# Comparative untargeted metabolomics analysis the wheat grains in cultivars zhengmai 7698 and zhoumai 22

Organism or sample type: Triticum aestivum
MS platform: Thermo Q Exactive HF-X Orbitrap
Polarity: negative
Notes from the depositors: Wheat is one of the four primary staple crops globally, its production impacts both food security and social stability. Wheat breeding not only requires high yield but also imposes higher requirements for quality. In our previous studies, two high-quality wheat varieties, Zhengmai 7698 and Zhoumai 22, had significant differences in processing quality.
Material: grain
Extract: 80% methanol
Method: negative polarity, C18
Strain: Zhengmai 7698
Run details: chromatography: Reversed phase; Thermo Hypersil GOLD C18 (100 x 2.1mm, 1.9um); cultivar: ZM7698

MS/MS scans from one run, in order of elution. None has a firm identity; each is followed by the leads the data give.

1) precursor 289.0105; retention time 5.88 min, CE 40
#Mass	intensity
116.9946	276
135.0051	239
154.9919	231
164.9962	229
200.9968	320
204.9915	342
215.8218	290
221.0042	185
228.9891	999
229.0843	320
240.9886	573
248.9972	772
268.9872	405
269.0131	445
Not annotated. The spectrum may be mixed.

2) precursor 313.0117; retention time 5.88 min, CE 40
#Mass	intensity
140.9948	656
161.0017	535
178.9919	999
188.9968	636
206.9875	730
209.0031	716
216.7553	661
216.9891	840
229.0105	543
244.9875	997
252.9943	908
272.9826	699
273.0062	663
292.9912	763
Reads as metal adduct ion. Confidence 0.51. The spectrum may be mixed.

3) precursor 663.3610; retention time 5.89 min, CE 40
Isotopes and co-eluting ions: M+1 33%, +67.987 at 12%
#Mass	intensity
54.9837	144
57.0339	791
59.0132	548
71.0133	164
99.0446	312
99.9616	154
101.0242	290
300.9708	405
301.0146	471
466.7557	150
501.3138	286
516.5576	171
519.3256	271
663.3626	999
No annotation.

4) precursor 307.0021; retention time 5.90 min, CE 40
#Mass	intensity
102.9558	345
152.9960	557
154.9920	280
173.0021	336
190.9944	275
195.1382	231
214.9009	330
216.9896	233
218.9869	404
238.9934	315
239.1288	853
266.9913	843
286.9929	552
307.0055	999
Possibly a dimer of the ion at 152.9960. Mass differences fit HF to 286.9929. The spectrum may be mixed.

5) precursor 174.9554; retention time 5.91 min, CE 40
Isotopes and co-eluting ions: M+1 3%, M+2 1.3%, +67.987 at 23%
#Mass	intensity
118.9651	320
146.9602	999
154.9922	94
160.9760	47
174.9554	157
Likely calcium adduct ion: CaC3H3O6-. Confidence 0.89.

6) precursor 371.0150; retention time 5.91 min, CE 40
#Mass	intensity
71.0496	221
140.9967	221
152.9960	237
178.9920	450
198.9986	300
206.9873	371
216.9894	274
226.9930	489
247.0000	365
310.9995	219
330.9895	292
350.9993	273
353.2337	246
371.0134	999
No annotation. The spectrum may be mixed.

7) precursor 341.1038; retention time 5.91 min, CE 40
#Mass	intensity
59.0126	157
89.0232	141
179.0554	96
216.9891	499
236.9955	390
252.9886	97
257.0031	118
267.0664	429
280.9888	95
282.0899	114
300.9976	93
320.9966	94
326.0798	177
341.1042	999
Unknown. The spectrum may be mixed.

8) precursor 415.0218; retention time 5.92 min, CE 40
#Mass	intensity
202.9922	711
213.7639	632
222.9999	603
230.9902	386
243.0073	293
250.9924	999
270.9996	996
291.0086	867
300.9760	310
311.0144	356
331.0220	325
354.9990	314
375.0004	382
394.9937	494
Mass differences fit C2H4O2 to 354.9990. Formula candidates: C11H16N2O11PS-, score 0.21. The spectrum may be mixed.

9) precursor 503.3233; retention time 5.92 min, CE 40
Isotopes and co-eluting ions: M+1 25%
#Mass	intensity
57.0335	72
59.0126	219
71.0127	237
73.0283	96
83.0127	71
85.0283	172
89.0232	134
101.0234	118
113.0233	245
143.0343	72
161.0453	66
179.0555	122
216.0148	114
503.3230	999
Formula candidates: C27H43N4O5-, score 0.10.

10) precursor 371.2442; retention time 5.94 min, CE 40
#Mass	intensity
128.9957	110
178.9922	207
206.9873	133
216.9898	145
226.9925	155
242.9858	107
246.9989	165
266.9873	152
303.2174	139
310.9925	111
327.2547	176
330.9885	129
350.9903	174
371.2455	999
Unassigned. The spectrum may be mixed.

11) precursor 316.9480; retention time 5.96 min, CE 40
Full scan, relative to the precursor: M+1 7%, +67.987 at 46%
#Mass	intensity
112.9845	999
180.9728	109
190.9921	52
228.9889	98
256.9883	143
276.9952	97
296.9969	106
Likely salt cluster ion: C5HO6F6Na2-. A better scan would help confirm this. Confidence 0.84.

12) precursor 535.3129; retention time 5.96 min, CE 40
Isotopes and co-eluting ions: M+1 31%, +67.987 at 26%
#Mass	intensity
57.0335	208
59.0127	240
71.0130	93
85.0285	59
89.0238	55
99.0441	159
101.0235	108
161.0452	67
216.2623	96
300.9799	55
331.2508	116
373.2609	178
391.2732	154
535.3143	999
No annotation.

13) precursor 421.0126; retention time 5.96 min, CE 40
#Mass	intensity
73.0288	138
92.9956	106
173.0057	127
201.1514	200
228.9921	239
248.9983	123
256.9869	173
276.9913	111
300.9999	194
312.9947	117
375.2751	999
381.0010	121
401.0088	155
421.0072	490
No annotation. The spectrum may be mixed.

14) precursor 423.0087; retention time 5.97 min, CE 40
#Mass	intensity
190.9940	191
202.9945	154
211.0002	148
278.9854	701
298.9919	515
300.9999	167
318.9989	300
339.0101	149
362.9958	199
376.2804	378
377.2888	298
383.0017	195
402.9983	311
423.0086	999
Mass differences fit HF to 402.9983. The spectrum may be mixed.

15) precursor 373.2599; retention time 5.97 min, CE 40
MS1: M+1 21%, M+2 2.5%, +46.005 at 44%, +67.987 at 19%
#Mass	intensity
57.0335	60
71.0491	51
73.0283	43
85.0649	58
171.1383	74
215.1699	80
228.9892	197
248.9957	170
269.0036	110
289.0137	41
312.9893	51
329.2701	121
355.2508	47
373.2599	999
Unknown.
